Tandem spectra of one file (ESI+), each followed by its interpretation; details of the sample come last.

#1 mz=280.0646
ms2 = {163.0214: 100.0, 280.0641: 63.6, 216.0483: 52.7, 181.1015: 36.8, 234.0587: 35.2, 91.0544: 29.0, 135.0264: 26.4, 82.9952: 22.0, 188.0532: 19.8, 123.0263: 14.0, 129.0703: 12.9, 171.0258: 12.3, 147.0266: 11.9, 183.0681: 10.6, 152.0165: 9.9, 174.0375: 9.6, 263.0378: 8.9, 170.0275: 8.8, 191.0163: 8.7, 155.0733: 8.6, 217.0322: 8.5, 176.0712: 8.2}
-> Likely formula C13H13NO4S ([M+H]+, ion C13H14NO4S+). Retention time: 5.1 min.
Peak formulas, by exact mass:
82.9952 = C4H3S+
91.0544 = C7H7+
123.0263 = C7H7S+
129.0703 = C10H9+
135.0264 = C8H7S+
147.0266 = C9H7S+
152.0165 = C7H6NOS+
163.0214 = C9H7OS+
170.0275 = C7H8NO2S+
171.0258 = C11H7S+
174.0375 = C10H8NS+
176.0712 = C10H10NO2+
183.0681 = C12H9NO+•
188.0532 = C11H10NS+ loss of C2H4O4
191.0163 = C10H7O2S+ loss of C3H7NO2
216.0483 = C12H10NOS+ loss of CH2O2 + H2O
217.0322 = C12H9O2S+ loss of CH5NO2
234.0587 = C12H12NO2S+ loss of CH2O2
263.0378 = C13H11O4S+ loss of NH3
280.0641 = precursor
Possible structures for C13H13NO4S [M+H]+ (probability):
O=C(O)C1CSC(C(=O)O)CC(c2ccccc2)=N1 0.11
other 0.89

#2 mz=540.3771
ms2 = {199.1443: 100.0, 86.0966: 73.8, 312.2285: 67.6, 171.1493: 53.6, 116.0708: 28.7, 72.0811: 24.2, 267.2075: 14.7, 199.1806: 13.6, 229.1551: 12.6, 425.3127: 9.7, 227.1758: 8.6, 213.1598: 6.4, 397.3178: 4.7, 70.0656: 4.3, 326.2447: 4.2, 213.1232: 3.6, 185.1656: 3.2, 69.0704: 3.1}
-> Small ions: 171.1493 C9H19N2O+, 116.0708 C5H10NO2+, 86.0966 C5H12N+, 72.0811 C4H10N+. Ranked ion formulas (unconfirmed): C27H50N5O6+, score 0.11. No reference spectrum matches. Retention time: 5.2 min.

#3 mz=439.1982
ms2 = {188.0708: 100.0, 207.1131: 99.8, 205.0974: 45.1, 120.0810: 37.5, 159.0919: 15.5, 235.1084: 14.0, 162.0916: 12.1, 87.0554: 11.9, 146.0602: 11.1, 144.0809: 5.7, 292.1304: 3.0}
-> Likely NC(CO)C(=O)NC(Cc1ccccc1)C(=O)NC(Cc1c[nH]c2ccccc12)C(=O)O or a close isomer (C23H26N4O5, [M+H]+). Class: Polypeptides. Retention time: 5.2 min.
Peak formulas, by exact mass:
87.0554 = C3H7N2O+
120.0810 = C8H10N+
144.0809 = C10H10N+
146.0602 = C9H8NO+
159.0919 = C10H11N2+
162.0916 = C10H12NO+
188.0708 = C11H10NO2+
205.0974 = C11H13N2O2+
207.1131 = C11H15N2O2+
235.1084 = C12H15N2O3+
Possible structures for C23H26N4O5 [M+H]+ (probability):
NC(CO)C(=O)NC(Cc1ccccc1)C(=O)NC(Cc1c[nH]c2ccccc12)C(=O)O 0.71
other 0.29

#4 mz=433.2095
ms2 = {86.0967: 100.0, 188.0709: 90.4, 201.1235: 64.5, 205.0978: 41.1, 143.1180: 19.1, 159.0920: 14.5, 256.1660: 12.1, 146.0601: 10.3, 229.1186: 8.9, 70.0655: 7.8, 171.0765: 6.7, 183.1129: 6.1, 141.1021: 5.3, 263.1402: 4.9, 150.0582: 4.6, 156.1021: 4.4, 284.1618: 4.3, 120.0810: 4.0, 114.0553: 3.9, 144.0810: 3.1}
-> Tentatively CCC(C)C(N)C(=O)NC(CC(=O)O)C(=O)NC(Cc1c[nH]c2ccccc12)C(=O)O or a related isomer (C21H28N4O6, [M+H]+). Class: Polypeptides. Retention time: 5.2 min.
Peak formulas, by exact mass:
70.0655 = C4H8N+
86.0967 = C5H12N+
141.1021 = C7H13N2O+
143.1180 = C7H15N2O+
146.0601 = C9H8NO+
156.1021 = C8H14NO2+
159.0920 = C10H11N2+
171.0765 = C7H11N2O3+
183.1129 = C9H15N2O2+
188.0709 = C11H10NO2+
201.1235 = C9H17N2O3+
205.0978 = C11H13N2O2+
229.1186 = C10H17N2O4+
256.1660 = C12H22N3O3+
263.1402 = C14H19N2O3+
284.1618 = C13H22N3O4+
Possible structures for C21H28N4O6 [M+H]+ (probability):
CCC(C)C(N)C(=O)NC(CC(=O)O)C(=O)NC(Cc1c[nH]c2ccccc12)C(=O)O 0.37
other 0.63

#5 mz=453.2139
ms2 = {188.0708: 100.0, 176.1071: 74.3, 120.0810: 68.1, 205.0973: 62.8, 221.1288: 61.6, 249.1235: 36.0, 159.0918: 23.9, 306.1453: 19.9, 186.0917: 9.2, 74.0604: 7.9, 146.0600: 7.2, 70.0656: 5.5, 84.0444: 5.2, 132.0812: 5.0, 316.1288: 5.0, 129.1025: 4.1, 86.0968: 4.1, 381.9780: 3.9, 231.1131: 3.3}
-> Likely CC(O)C(N)C(=O)NC(Cc1ccccc1)C(=O)NC(Cc1c[nH]c2ccccc12)C(=O)O or a close isomer (C24H28N4O5, [M+H]+). Class: Polypeptides. Retention time: 5.3 min.
Peak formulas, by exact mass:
70.0656 = C4H8N+
74.0604 = C3H8NO+
84.0444 = C4H6NO+
86.0968 = C5H12N+
120.0810 = C8H10N+
129.1025 = C6H13N2O+
132.0812 = C9H10N+
146.0600 = C9H8NO+
159.0918 = C10H11N2+
176.1071 = C11H14NO+
186.0917 = C12H12NO+
188.0708 = C11H10NO2+
205.0973 = C11H13N2O2+
221.1288 = C12H17N2O2+
249.1235 = C13H17N2O3+
306.1453 = C15H20N3O4+
316.1288 = C16H18N3O4+
Possible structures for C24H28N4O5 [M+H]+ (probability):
CC(O)C(N)C(=O)NC(Cc1ccccc1)C(=O)NC(Cc1c[nH]c2ccccc12)C(=O)O 0.73
other 0.27

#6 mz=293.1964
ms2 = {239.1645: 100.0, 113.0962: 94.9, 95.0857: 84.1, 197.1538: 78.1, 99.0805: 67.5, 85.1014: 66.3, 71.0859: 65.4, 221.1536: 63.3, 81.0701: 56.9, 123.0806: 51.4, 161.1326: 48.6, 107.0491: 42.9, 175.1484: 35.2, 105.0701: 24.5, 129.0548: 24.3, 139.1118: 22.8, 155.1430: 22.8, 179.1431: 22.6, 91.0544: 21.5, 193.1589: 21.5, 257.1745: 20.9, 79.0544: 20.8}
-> Tentative composition C14H29O6+. Retention time: 5.4 min.
Peak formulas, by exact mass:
71.0859 = C5H11+
79.0544 = C6H7+
81.0701 = C6H9+
85.1014 = C6H13+
91.0544 = C7H7+
95.0857 = C7H11+
99.0805 = C6H11O+
105.0701 = C8H9+
107.0491 = C7H7O+
113.0962 = C7H13O+
123.0806 = C8H11O+
129.0548 = C6H9O3+
139.1118 = C9H15O+
155.1430 = C10H19O+
161.1326 = C12H17+
175.1484 = C13H19+
179.1431 = C12H19O+
193.1589 = C13H21O+
197.1538 = C12H21O2+ loss of C2H8O4
221.1536 = C14H21O2+ loss of H8O4
239.1645 = C14H23O3+ loss of 3 H2O
257.1745 = C14H25O4+ loss of 2 H2O

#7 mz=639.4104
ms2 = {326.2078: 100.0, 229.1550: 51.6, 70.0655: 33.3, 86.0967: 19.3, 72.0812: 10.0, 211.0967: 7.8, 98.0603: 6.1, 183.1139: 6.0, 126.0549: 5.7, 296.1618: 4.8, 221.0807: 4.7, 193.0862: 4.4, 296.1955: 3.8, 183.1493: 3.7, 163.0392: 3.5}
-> Small ions: 126.0549 C6H8NO2+, 98.0603 C5H8NO+, 86.0967 C5H12N+, 72.0812 C4H10N+, 70.0655 C4H8N+. No confident formula. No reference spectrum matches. Retention time: 5.5 min.

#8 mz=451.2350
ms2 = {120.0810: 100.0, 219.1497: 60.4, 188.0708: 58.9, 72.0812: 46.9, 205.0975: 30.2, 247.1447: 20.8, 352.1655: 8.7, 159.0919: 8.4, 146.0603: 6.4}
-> Tentatively CC(C)C(N)C(=O)NC(Cc1ccccc1)C(=O)NC(Cc1c[nH]c2ccccc12)C(=O)O or a related isomer (C25H30N4O4, [M+H]+). Retention time: 5.6 min.
Peak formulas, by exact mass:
72.0812 = C4H10N+
120.0810 = C8H10N+
146.0603 = C9H8NO+
159.0919 = C10H11N2+
188.0708 = C11H10NO2+
205.0975 = C11H13N2O2+
219.1497 = C13H19N2O+
247.1447 = C14H19N2O2+
352.1655 = C20H22N3O3+ loss of C5H9NO
Possible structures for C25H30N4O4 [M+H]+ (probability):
CC(C)C(N)C(=O)NC(Cc1ccccc1)C(=O)NC(Cc1c[nH]c2ccccc12)C(=O)O 0.64
CC(C)C(NC(=O)C(N)Cc1ccccc1)C(=O)NC(Cc1c[nH]c2ccccc12)C(=O)O 0.13
other 0.23

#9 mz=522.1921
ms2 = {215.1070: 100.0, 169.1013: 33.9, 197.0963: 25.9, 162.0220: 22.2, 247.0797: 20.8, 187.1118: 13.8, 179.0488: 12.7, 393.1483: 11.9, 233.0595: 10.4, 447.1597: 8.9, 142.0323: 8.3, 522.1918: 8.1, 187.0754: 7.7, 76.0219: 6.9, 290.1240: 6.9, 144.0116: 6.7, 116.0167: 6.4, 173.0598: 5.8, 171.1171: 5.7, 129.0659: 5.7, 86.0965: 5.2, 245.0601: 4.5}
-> Tentative composition C24H32N3O8S+. Class: Carboxylic acids and derivatives. Retention time: 5.6 min.
Peak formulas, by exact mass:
76.0219 = C2H6NS+
86.0965 = C5H12N+
116.0167 = C4H6NOS+
129.0659 = C5H9N2O2+
142.0323 = C6H8NOS+
144.0116 = C5H6NO2S+
162.0220 = C5H8NO3S+
169.1013 = C13H13+
171.1171 = C13H15+
173.0598 = C11H9O2+
187.0754 = C12H11O2+
187.1118 = C13H15O+
215.1070 = C14H15O2+
247.0797 = C14H15O2S+
290.1240 = C12H20NO7+
393.1483 = C19H25N2O5S+
447.1597 = C22H27N2O6S+ loss of C2H5NO2
522.1918 = precursor
Possible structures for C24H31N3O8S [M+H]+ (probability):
CCCC1(SCC(NC(=O)CCC(N)C(=O)O)C(=O)NCC(=O)O)C=CC2CC=CC3C(=O)OC1=C23 0.40
other 0.60

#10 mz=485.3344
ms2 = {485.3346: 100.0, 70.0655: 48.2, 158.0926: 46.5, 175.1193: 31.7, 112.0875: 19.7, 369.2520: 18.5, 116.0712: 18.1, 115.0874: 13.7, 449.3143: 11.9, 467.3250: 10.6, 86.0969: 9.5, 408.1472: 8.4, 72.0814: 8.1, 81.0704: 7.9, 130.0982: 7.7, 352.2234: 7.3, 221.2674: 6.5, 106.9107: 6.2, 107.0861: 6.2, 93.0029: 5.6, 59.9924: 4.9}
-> Tentative composition C24H45N4O6+. Retention time: 5.6 min.
Peak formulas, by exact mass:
70.0655 = C4H8N+
72.0814 = C4H10N+
81.0704 = C6H9+
86.0969 = C5H12N+
107.0861 = C8H11+
112.0875 = C5H10N3+
115.0874 = C5H11N2O+
116.0712 = C5H10NO2+
130.0982 = C5H12N3O+
158.0926 = C6H12N3O2+
175.1193 = C6H15N4O2+
352.2234 = C18H30N3O4+
369.2520 = C20H35NO5+•
449.3143 = C24H41N4O4+ loss of 2 H2O
467.3250 = C24H43N4O5+ loss of H2O
485.3346 = precursor

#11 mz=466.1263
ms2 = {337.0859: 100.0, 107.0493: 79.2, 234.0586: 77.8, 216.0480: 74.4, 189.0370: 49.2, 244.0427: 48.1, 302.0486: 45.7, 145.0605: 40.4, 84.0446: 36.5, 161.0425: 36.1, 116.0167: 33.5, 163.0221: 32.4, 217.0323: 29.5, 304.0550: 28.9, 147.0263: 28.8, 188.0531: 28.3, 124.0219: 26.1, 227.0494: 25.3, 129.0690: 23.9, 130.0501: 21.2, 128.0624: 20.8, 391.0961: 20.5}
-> Tentative composition C18H23F3N3O6S+. Retention time: 5.7 min.
Peak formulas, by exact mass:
84.0446 = C4H6NO+
107.0493 = C7H7O+
116.0167 = C4H6NOS+
130.0501 = C5H8NO3+
145.0605 = C5H9N2O3+
304.0550 = C11H9F3N3O4+
Possible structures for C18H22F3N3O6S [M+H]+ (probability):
NC(CCC(=O)NC(CSCc1cccc(C(F)(F)F)c1)C(=O)NCC(=O)O)C(=O)O 0.35
other 0.65

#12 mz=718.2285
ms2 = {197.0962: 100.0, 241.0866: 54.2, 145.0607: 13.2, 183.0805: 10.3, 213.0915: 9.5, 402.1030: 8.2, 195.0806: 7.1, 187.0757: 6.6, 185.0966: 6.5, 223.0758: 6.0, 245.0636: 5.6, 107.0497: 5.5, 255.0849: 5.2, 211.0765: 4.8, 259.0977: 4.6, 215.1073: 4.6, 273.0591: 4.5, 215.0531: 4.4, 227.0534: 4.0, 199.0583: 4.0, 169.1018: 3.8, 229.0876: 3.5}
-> Small ions: 145.0607 C5H9N2O3+, 107.0497 C7H7O+. Ranked ion formulas (unconfirmed): C27H41N3NaO18+, score 0.09. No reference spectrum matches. Retention time: 5.7 min.

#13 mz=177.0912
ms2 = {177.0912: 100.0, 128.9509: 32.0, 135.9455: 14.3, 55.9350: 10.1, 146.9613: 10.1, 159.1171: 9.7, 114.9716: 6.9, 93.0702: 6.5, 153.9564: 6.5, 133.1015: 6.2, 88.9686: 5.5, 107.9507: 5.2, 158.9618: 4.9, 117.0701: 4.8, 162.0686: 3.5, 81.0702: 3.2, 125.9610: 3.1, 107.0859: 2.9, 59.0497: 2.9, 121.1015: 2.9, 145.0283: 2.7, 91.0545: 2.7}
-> Tentative composition C11H13O2+. Retention time: 5.8 min.

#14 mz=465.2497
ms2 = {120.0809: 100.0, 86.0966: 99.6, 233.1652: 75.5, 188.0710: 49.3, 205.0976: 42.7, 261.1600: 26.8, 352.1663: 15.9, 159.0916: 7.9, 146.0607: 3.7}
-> Likely formula C26H32N4O4 ([M+H]+, ion C26H33N4O4+). Retention time: 5.8 min.
Peak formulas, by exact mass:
86.0966 = C5H12N+
120.0809 = C8H10N+
159.0916 = C10H11N2+
188.0710 = C11H10NO2+
205.0976 = C11H13N2O2+
233.1652 = C14H21N2O+
261.1600 = C15H21N2O2+
352.1663 = C20H22N3O3+
Possible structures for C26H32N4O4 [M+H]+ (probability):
CCC(C)C(NC(=O)C(N)Cc1ccccc1)C(=O)NC(Cc1c[nH]c2ccccc12)C(=O)O 0.30
CCC(C)C(N)C(=O)NC(Cc1ccccc1)C(=O)NC(Cc1c[nH]c2ccccc12)C(=O)O 0.05
other 0.65

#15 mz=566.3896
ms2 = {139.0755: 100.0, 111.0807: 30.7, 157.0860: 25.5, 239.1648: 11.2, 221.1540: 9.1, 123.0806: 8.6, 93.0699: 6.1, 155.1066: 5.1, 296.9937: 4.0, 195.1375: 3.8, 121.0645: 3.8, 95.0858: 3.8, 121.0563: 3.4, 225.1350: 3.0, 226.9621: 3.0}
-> Ranked ion formulas (unconfirmed): C28H56NO10+, score 0.68. Assuming C28H56NO10+: main product ions: 239.1648 C14H23O3+, 221.1540 C14H21O2+, 157.0860 C8H13O3+, 155.1066 C9H15O2+, 139.0755 C8H11O2+, 123.0806 C8H11O+, 111.0807 C7H11O+, 93.0699 C7H9+. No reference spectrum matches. Retention time: 5.9 min.

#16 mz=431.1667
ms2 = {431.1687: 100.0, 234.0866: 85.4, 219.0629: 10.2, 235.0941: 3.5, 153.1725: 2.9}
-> Tentatively COc1cc(C(O)C(CO)Oc2c(OC)cc(CCCO)cc2OC)ccc1O (C21H28O8, [M+Na]+). Retention time: 6.0 min.
Peak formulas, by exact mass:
219.0629 = C10H12NaO4+
234.0866 = C11H15NaO4+•
235.0941 = C11H16NaO4+
431.1687 = precursor
Possible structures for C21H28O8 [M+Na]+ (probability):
COc1cc(C(O)C(CO)Oc2c(OC)cc(CCCO)cc2OC)ccc1O 0.66
COc1cc(C(O)CCO)cc(Oc2c(OC)cc(CCCO)cc2OC)c1O 0.03
other 0.31

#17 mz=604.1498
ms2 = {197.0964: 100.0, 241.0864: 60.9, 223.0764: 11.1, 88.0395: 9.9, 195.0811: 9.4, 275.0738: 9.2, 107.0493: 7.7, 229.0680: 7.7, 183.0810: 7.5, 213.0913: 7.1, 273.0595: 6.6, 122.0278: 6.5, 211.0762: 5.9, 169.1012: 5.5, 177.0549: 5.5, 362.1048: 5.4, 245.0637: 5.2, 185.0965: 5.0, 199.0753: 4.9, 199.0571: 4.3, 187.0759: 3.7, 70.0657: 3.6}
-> Small ions: 169.1012 C13H13+, 107.0493 C7H7O+, 88.0395 C3H6NO2+. No confident formula. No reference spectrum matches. Retention time: 6.0 min.

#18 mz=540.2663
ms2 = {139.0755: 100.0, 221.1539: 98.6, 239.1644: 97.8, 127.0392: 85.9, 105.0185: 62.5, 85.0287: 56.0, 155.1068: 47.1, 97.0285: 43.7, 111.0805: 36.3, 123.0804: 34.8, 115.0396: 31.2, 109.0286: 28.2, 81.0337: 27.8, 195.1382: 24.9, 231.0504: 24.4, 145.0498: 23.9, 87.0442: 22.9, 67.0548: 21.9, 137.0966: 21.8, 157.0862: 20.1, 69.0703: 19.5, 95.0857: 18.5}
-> Tentative composition C23H42NO13+. Retention time: 6.0 min.
Peak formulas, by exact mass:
67.0548 = C5H7+
69.0703 = C5H9+
81.0337 = C5H5O+
85.0287 = C4H5O2+
87.0442 = C4H7O2+
95.0857 = C7H11+
97.0285 = C5H5O2+
105.0185 = C3H5O4+
109.0286 = C6H5O2+
111.0805 = C7H11O+
115.0396 = C5H7O3+
123.0804 = C8H11O+
127.0392 = C6H7O3+
137.0966 = C9H13O+
139.0755 = C8H11O2+
145.0498 = C6H9O4+
155.1068 = C9H15O2+
157.0862 = C8H13O3+
195.1382 = C12H19O2+
221.1539 = C14H21O2+
231.0504 = C9H11O7+
239.1644 = C14H23O3+

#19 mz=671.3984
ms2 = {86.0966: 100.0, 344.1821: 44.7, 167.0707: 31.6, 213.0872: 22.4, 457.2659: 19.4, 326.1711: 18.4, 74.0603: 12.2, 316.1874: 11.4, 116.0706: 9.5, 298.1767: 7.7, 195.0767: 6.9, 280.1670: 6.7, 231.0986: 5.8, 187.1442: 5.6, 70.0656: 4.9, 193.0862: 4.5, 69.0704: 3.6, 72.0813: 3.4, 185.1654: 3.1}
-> Small ions: 167.0707 C9H11O3+, 116.0706 C5H10NO2+, 86.0966 C5H12N+, 74.0603 C3H8NO+. No confident formula. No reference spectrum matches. Retention time: 6.2 min.

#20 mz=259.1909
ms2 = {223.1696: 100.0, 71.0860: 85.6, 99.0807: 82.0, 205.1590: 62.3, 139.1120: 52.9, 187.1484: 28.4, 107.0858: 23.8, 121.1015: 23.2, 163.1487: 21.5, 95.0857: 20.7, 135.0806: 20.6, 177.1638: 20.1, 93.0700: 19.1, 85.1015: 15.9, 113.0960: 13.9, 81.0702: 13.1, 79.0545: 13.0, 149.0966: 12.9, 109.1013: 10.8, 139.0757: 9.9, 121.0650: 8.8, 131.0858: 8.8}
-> Tentatively the lipid FA 14:1;O2 (C14H26O4, [M+H]+). Retention time: 6.2 min.
Peak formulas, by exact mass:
71.0860 = C5H11+
79.0545 = C6H7+
81.0702 = C6H9+
85.1015 = C6H13+
93.0700 = C7H9+
95.0857 = C7H11+
99.0807 = C6H11O+
107.0858 = C8H11+
109.1013 = C8H13+
113.0960 = C7H13O+
121.0650 = C8H9O+
121.1015 = C9H13+
131.0858 = C10H11+
135.0806 = C9H11O+
139.0757 = C8H11O2+
139.1120 = C9H15O+
163.1487 = C12H19+ loss of C2H8O4
177.1638 = C13H21+ loss of CH6O4
187.1484 = C14H19+ loss of H8O4
205.1590 = C14H21O+ loss of 3 H2O
223.1696 = C14H23O2+ loss of 2 H2O

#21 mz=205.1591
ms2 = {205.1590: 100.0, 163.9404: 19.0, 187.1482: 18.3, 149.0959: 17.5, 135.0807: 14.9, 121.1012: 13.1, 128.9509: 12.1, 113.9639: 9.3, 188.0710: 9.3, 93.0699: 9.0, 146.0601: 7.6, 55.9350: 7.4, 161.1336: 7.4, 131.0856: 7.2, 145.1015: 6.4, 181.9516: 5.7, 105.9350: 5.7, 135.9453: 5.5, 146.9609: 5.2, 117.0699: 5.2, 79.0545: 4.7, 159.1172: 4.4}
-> Tentative composition C14H21O+. Retention time: 6.3 min.
Peak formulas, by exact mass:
79.0545 = C6H7+
93.0699 = C7H9+
117.0699 = C9H9+ loss of C5H12O
121.1012 = C9H13+ loss of C5H8O
131.0856 = C10H11+ loss of C4H10O
135.0807 = C9H11O+ loss of C5H10
145.1015 = C11H13+ loss of C3H8O
149.0959 = C10H13O+ loss of C4H8
159.1172 = C12H15+ loss of C2H6O
161.1336 = C12H17+ loss of C2H4O
187.1482 = C14H19+ loss of H2O
205.1590 = precursor
Possible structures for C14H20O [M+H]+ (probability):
3,3,11-trimethyltricyclo[6.3.0.01,5]undec-7-en-6-one, CC1CCC2=CC(=O)C3CC(C)(C)CC213 0.14
6,10,10-trimethyltricyclo[6.3.0.01,5]undec-6-en-4-one, CC1=CC2CC(C)(C)CC23CCC(=O)C13 0.05
CC1(C)CCCC2(C)C=CC(=O)C3CC312 0.04
other 0.77

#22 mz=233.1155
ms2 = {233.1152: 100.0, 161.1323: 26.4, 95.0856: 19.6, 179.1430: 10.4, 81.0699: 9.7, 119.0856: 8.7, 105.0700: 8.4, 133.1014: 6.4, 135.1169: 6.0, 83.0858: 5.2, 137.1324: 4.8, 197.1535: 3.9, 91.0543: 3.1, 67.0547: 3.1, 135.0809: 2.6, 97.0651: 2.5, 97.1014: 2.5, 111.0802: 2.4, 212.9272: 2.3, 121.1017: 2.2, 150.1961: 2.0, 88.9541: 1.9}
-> Likely formula C12H18O3 ([M+Na]+, ion C12H18NaO3+). Another ion of the same compound would help confirm this. Retention time: 6.4 min.
Peak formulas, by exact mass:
67.0547 = C5H7+
81.0699 = C6H9+
83.0858 = C6H11+
91.0543 = C7H7+
95.0856 = C7H11+
97.0651 = C6H9O+
97.1014 = C7H13+
105.0700 = C8H9+
111.0802 = C7H11O+
119.0856 = C9H11+
121.1017 = C9H13+
133.1014 = C10H13+
135.0809 = C9H11O+ loss of C3H7NaO2
135.1169 = C10H15+ loss of C2H3NaO3
137.1324 = C10H17+ loss of C2HNaO3
233.1152 = precursor

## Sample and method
MS platform: Q Exactive
Study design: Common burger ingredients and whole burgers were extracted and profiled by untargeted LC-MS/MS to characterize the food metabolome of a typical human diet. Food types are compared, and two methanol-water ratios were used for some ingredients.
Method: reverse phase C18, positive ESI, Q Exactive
Extract: methanol-water 1:1
Material: Lettuce
Dataset: Burger ingredients common human diet
Accession: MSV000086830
